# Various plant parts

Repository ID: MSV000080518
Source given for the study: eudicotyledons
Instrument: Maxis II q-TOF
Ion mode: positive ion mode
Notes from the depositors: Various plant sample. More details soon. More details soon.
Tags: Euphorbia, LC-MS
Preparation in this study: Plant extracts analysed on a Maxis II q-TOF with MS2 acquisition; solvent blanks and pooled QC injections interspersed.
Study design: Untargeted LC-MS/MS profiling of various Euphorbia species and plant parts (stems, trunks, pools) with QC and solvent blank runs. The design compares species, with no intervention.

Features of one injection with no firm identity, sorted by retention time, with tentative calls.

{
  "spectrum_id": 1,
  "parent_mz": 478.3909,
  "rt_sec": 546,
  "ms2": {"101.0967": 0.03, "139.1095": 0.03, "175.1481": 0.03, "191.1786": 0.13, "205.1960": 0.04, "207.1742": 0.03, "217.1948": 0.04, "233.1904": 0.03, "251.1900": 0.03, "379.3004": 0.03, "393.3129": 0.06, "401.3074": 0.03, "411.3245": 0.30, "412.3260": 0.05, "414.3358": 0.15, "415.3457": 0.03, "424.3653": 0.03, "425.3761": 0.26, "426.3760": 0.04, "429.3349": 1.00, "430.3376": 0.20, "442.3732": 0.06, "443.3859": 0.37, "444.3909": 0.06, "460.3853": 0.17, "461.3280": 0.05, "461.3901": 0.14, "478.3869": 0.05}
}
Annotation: C29H52NO4+; most likely C29H48O4 as [M+NH4]+. No structure assigned.
Peak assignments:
m/z 478.3869 C29H52NO4+ (precursor)
m/z 429.3349 C28H45O3+
m/z 414.3358 C27H44NO2+
m/z 411.3245 C28H43O2+
m/z 217.1948 C16H25+
m/z 191.1786 C14H23+

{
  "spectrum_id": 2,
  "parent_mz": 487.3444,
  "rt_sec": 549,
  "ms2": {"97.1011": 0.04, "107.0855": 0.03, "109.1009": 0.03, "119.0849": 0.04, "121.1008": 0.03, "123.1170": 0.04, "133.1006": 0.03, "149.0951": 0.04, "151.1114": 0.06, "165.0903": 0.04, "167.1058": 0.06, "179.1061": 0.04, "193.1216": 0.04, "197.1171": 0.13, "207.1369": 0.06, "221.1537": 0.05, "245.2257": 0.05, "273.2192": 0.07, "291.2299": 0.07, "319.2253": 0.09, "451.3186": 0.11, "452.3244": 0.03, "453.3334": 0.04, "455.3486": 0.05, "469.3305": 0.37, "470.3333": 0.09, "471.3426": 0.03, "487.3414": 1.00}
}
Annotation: Tentative composition C30H47O5+.
Peak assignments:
m/z 487.3414 C30H47O5+ (precursor)
m/z 469.3305 C30H45O4+
m/z 451.3186 C30H43O3+
m/z 319.2253 C20H31O3+
m/z 245.2257 C18H29+
m/z 221.1537 C14H21O2+
m/z 207.1369 C13H19O2+
m/z 197.1171 C11H17O3+
m/z 193.1216 C12H17O2+
m/z 179.1061 C11H15O2+
m/z 167.1058 C10H15O2+
m/z 165.0903 C10H13O2+
m/z 151.1114 C10H15O+
m/z 149.0951 C10H13O+
m/z 119.0849 C9H11+
m/z 109.1009 C8H13+
m/z 107.0855 C8H11+
m/z 97.1011 C7H13+

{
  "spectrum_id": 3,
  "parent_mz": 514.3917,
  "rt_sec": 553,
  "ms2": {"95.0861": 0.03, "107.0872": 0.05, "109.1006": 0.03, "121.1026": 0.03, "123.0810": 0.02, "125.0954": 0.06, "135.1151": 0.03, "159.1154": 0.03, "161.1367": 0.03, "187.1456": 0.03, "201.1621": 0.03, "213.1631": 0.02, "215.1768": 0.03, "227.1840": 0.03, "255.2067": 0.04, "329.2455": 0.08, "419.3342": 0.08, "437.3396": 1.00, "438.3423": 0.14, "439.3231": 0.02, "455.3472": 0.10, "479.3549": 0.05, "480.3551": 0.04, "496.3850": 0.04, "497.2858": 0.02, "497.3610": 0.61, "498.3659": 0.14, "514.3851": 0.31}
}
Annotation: Tentative composition C32H52NO4+.
Peak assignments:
m/z 514.3851 C32H52NO4+ (precursor)
m/z 497.3610 C32H49O4+
m/z 437.3396 C30H45O2+
m/z 125.0954 C8H13O+

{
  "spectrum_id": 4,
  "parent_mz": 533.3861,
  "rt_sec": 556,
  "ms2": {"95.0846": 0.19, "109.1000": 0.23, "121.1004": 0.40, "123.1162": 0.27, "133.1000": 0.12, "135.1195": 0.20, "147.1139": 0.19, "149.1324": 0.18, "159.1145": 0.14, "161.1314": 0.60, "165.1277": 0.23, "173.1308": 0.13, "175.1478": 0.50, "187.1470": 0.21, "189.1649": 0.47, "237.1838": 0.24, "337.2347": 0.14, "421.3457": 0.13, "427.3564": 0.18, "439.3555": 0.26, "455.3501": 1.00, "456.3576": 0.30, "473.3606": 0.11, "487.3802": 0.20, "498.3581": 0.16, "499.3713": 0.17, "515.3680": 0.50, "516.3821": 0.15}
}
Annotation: Tentative composition C32H53O6+.
Peak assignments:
m/z 516.3821 C32H52O5+•
m/z 487.3802 C31H51O4+
m/z 473.3606 C30H49O4+
m/z 456.3576 C30H48O3+•
m/z 455.3501 C30H47O3+
m/z 439.3555 C30H47O2+
m/z 427.3564 C29H47O2+
m/z 421.3457 C30H45O+
m/z 237.1838 C15H25O2+
m/z 187.1470 C14H19+
m/z 165.1277 C11H17O+
m/z 95.0846 C7H11+

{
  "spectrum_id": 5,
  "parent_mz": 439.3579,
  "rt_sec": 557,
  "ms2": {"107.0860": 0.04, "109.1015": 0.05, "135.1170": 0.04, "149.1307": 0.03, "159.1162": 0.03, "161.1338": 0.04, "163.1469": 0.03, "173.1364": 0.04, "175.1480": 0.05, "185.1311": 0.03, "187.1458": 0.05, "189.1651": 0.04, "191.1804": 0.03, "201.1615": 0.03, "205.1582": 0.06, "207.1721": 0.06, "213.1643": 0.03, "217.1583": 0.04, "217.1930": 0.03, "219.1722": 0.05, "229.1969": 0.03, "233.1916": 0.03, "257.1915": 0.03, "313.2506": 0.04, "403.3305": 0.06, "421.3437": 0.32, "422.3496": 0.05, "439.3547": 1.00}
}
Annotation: Tentative composition C30H47O2+.

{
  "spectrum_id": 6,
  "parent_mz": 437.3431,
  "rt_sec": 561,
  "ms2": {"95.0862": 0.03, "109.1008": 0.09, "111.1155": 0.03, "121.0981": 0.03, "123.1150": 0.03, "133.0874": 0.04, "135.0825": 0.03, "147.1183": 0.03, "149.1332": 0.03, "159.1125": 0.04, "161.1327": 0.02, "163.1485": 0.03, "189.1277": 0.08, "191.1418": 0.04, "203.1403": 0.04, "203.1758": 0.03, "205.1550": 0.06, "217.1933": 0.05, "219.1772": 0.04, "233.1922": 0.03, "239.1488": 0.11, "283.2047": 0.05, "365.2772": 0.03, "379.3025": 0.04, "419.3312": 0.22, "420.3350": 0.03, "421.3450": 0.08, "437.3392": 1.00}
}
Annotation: Tentative composition C30H45O2+.

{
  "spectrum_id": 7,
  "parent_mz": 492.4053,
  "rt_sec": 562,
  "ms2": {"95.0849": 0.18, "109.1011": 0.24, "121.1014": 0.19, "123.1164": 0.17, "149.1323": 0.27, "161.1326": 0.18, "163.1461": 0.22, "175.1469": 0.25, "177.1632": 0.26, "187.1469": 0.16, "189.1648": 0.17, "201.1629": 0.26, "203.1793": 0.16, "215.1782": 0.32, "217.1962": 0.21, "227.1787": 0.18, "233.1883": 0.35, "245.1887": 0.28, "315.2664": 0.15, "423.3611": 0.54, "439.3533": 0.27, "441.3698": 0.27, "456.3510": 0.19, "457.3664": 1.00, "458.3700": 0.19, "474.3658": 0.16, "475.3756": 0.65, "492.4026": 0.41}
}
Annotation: Tentative composition C30H54NO4+.
Peak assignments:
m/z 492.4026 C30H54NO4+ (precursor)
m/z 475.3756 C30H51O4+
m/z 457.3664 C30H49O3+
m/z 245.1887 C17H25O+
m/z 227.1787 C17H23+
m/z 217.1962 C16H25+
m/z 215.1782 C16H23+
m/z 203.1793 C15H23+
m/z 201.1629 C15H21+
m/z 189.1648 C14H21+
m/z 177.1632 C13H21+
m/z 109.1011 C8H13+
m/z 95.0849 C7H11+

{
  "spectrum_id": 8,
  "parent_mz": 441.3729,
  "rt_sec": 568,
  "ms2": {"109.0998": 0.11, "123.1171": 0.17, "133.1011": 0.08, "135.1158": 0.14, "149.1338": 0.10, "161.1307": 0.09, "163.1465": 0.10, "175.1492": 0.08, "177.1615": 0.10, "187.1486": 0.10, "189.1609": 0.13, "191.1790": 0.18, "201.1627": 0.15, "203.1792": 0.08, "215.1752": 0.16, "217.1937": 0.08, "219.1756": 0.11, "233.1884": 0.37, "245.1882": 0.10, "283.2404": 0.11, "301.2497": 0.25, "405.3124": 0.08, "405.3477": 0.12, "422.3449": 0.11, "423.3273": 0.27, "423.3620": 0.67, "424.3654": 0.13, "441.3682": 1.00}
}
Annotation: Losses from the precursor: H2O to 423.3620.
